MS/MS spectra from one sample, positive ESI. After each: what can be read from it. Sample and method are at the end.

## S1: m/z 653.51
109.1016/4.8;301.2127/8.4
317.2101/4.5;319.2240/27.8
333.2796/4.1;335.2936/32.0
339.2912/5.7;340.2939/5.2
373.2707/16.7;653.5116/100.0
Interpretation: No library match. No confident formula. Small ions: 109.1016 C8H13+. Elutes at 517 s.

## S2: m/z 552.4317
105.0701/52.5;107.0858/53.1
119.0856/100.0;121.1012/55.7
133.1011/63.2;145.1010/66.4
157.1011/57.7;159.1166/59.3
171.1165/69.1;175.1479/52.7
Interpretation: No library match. No confident formula. Small ions: 171.1165 C13H15+, 145.1010 C11H13+, 119.0856 C9H11+. Elutes at 518 s.

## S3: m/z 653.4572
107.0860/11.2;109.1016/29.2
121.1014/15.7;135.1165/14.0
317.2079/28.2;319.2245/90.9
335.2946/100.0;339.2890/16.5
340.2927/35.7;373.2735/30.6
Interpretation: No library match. No confident formula. Small ions: 135.1165 C10H15+, 109.1016 C8H13+, 107.0860 C8H11+. Elutes at 518 s.

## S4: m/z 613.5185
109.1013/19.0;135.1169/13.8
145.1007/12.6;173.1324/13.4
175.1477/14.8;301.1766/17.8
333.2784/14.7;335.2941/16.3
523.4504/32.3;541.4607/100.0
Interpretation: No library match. No confident formula. Small ions: 173.1324 C13H17+, 135.1169 C10H15+, 109.1013 C8H13+. Elutes at 520 s.

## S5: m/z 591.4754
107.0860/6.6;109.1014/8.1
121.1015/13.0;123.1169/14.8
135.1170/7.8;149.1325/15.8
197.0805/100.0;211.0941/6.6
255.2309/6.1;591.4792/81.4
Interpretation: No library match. No confident formula. Small ions: 149.1325 C11H17+, 123.1169 C9H15+, 109.1014 C8H13+. Elutes at 521 s.

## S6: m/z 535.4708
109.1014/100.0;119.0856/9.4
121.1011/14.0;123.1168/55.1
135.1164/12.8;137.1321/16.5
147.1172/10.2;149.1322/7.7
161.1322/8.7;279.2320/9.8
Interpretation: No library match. No confident formula. Small ions: 137.1321 C10H17+, 123.1168 C9H15+, 109.1014 C8H13+. Elutes at 523 s.

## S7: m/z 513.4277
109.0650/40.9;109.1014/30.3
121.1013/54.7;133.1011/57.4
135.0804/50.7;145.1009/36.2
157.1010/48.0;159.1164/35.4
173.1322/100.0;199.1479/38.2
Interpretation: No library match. No confident formula. Small ions: 173.1322 C13H17+, 135.0804 C9H11O+, 133.1011 C10H13+. Elutes at 524 s.

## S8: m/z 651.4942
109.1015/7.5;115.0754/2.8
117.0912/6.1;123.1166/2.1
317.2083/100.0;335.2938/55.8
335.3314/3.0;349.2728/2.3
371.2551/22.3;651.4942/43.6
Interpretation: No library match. No confident formula. Small ions: 117.0912 C6H13O2+, 109.1015 C8H13+. Elutes at 524 s.

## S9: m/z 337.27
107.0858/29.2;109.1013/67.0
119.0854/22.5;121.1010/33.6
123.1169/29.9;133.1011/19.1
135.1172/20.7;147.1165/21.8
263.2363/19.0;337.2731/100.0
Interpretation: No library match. No confident formula. Small ions: 123.1169 C9H15+, 109.1013 C8H13+, 107.0858 C8H11+. Elutes at 528 s.

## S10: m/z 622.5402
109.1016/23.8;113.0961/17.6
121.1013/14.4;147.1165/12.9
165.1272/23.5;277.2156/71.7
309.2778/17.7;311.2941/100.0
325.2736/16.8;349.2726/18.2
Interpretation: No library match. No confident formula. Small ions: 165.1272 C11H17O+, 113.0961 C7H13O+, 109.1016 C8H13+. Elutes at 533 s.

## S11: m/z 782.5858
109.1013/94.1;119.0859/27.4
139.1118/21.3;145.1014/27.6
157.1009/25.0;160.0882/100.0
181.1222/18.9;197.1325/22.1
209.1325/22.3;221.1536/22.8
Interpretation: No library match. No confident formula. Small ions: 145.1014 C11H13+, 119.0859 C9H11+, 109.1013 C8H13+. Elutes at 535 s.

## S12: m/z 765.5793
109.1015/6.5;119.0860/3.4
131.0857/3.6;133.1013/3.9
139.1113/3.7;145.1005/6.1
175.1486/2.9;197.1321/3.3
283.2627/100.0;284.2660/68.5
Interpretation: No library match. No confident formula. Small ions: 145.1005 C11H13+, 109.1015 C8H13+. Elutes at 537 s.

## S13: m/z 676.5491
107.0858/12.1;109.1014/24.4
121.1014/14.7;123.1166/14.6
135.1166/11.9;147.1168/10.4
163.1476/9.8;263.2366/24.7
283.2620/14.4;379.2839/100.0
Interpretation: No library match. No confident formula. Small ions: 123.1166 C9H15+, 109.1014 C8H13+, 107.0858 C8H11+. Elutes at 538 s.

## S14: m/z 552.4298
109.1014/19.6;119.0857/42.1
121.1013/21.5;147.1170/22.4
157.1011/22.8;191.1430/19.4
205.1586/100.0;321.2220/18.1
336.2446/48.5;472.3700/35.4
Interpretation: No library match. No confident formula. Small ions: 157.1011 C12H13+, 147.1170 C11H15+, 119.0857 C9H11+. Elutes at 541 s.

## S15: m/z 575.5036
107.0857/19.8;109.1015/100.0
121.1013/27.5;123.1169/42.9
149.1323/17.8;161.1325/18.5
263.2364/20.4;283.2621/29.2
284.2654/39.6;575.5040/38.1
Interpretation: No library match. No confident formula. Small ions: 123.1169 C9H15+, 109.1015 C8H13+, 107.0857 C8H11+. Elutes at 543 s.

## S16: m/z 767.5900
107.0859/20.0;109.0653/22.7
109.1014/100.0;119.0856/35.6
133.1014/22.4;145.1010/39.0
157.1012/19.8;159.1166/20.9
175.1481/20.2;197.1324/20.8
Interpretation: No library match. No confident formula. Small ions: 145.1010 C11H13+, 119.0856 C9H11+, 109.1014 C8H13+. Elutes at 544 s.

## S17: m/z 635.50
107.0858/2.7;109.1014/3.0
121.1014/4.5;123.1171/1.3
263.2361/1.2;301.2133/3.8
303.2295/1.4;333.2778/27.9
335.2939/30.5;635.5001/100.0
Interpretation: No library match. No confident formula. Small ions: 109.1014 C8H13+, 107.0858 C8H11+. Elutes at 544 s.

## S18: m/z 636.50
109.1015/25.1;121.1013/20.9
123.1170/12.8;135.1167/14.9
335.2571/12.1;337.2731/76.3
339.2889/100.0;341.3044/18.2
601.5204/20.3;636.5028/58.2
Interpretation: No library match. No confident formula. Small ions: 135.1167 C10H15+, 123.1170 C9H15+, 109.1015 C8H13+. Elutes at 546 s.

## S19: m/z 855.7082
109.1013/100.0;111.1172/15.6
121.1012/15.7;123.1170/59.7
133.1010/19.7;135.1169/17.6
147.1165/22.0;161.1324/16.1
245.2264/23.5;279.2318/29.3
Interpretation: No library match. No confident formula. Small ions: 147.1165 C11H15+, 123.1170 C9H15+, 109.1013 C8H13+. Elutes at 546 s.

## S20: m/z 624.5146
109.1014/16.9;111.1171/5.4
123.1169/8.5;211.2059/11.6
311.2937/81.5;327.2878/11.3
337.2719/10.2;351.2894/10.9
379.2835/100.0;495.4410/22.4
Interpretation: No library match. No confident formula. Small ions: 123.1169 C9H15+, 111.1171 C8H15+, 109.1014 C8H13+. Elutes at 550 s.

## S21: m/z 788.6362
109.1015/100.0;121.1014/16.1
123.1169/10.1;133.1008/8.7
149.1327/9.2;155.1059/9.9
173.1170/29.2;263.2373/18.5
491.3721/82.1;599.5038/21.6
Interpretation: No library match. No confident formula. Small ions: 173.1170 C9H17O3+, 123.1169 C9H15+, 109.1015 C8H13+. Elutes at 551 s.

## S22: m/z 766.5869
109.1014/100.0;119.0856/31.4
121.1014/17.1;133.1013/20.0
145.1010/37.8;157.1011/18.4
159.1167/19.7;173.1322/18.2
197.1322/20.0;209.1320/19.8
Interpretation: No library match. No confident formula. Small ions: 145.1010 C11H13+, 119.0856 C9H11+, 109.1014 C8H13+. Elutes at 551 s.

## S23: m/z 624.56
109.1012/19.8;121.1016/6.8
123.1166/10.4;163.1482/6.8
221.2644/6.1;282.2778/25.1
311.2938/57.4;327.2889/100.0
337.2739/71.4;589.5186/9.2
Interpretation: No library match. No confident formula. Small ions: 163.1482 C12H19+, 123.1166 C9H15+, 109.1012 C8H13+. Elutes at 553 s.

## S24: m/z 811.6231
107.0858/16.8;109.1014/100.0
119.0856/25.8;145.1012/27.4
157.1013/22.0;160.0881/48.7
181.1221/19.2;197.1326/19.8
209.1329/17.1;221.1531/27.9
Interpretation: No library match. No confident formula. Small ions: 145.1012 C11H13+, 119.0856 C9H11+, 109.1014 C8H13+. Elutes at 554 s.

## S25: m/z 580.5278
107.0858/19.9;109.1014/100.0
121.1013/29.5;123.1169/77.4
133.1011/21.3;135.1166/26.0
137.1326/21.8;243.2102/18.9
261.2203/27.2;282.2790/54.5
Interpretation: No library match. No confident formula. Small ions: 135.1166 C10H15+, 123.1169 C9H15+, 109.1014 C8H13+. Elutes at 558 s.

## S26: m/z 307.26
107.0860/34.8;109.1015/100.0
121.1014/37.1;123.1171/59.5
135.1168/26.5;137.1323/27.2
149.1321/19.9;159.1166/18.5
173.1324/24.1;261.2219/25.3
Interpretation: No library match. No confident formula. Small ions: 107.0860 C8H11+. Elutes at 560 s.

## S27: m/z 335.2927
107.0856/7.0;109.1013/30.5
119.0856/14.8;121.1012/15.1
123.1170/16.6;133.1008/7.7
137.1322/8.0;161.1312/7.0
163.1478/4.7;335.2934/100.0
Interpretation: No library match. No confident formula. Small ions: 123.1170 C9H15+, 119.0856 C9H11+, 109.1013 C8H13+. Elutes at 571 s.

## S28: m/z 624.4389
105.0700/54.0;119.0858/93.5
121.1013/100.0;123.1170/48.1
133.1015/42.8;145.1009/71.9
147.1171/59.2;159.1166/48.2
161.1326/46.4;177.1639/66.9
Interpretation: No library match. No confident formula. Small ions: 147.1171 C11H15+, 145.1009 C11H13+, 119.0858 C9H11+. Elutes at 572 s.

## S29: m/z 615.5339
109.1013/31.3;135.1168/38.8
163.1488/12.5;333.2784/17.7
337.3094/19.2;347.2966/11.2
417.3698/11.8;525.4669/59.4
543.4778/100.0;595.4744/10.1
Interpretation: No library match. No confident formula. Small ions: 135.1168 C10H15+, 109.1013 C8H13+. Elutes at 572 s.

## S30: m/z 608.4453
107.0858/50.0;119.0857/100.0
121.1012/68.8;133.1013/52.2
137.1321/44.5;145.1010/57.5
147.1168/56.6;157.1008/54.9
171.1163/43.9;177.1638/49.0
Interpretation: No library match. No confident formula. Small ions: 147.1168 C11H15+, 145.1010 C11H13+, 119.0857 C9H11+. Elutes at 572 s.

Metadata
Listed for the study as a whole: Homo sapiens, Felis catus
Mass spectrometer: qExactive
Method: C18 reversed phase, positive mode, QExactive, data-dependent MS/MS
Extract: 70% methanol swab extract
Data set: Fermentation Festival Samples GNPS
